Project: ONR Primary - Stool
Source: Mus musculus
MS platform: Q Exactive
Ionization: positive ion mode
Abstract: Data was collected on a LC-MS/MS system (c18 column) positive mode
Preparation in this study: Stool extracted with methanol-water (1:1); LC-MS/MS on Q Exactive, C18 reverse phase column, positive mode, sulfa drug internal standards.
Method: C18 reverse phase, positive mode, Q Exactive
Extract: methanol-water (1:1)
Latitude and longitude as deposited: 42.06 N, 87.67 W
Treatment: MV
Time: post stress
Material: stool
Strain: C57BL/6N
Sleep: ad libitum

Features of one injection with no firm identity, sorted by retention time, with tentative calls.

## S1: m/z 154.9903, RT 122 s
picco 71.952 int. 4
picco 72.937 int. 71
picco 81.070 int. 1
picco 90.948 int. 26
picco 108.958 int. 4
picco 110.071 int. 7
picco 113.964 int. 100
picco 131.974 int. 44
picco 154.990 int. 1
Reads as inorganic or metal-containing ion. Estimated probability 0.80.

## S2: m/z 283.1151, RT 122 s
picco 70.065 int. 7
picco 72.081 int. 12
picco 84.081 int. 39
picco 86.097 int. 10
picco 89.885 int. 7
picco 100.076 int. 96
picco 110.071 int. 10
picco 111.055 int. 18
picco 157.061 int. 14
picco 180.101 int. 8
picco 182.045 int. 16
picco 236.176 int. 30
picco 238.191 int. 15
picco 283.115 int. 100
Small ions: 111.055 C5H7N2O+, 110.071 C5H8N3+, 86.097 C5H12N+, 84.081 C5H10N+, 72.081 C4H10N+, 70.065 C4H8N+. Formula: undetermined. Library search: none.

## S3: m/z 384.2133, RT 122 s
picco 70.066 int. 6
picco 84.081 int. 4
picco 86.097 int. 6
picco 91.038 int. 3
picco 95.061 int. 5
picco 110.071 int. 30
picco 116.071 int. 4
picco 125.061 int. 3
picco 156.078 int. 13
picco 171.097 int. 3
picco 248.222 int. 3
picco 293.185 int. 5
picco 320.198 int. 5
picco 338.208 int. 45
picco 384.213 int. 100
C18H30N3O6+; most likely C18H29N3O6 as [M+H]+. No structure assigned. Estimated probability 0.77.
Ranked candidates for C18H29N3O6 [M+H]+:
- O=C(O)CCCCCCCCCC(O)C(=O)NC(Cc1cnc[nH]1)C(=O)O (in silico), p=12%
- O=C(CCCCCCCC(=O)OCCCO)NC(Cc1c[nH]cn1)C(=O)O (in silico), p=3%
- something else, p=85%
Assigned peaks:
- 70.066 C4H8N+
- 84.081 C5H10N+
- 86.097 C5H12N+
- 91.038 C3H7O3+
- 95.061 C5H7N2+
- 110.071 C5H8N3+
- 116.071 C5H10NO2+
- 156.078 C6H10N3O2+
- 293.185 C16H25N2O3+ loss of C2H5NO3
- 320.198 C17H26N3O3+ loss of CH2O2 + H2O
- 338.208 C17H28N3O4+ loss of CH2O2
- 384.213 C18H30N3O6+ precursor
